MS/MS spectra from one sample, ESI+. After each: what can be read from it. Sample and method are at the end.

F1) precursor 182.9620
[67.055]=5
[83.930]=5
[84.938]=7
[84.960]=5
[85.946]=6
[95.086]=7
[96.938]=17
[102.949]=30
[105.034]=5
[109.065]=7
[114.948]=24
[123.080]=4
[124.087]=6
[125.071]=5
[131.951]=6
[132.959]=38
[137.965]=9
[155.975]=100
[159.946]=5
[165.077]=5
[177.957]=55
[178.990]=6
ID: Likely inorganic or metal-containing ion. Retention 14.3 min.

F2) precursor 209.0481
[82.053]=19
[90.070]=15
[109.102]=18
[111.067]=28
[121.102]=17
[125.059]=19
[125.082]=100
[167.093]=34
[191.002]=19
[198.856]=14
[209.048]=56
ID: Small ions: 111.067 C4H7N4+. Retention 14.3 min.

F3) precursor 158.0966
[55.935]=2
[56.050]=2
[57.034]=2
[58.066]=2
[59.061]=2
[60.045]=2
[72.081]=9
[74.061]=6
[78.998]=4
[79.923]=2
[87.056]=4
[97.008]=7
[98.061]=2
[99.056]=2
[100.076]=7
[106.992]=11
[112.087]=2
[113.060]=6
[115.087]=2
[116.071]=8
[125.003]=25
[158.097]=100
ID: Small ions: 58.066 C3H8N+. Retention 14.3 min.

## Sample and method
Source given for the study: environmental samples
Acquired on: Q Exactive HF
Preparation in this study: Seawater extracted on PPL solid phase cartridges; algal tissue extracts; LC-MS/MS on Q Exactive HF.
Sample: material: seawater dissolved organic matter; extract: PPL solid phase extraction; setting: kelp forest site 2; water position: Mid_water
Study: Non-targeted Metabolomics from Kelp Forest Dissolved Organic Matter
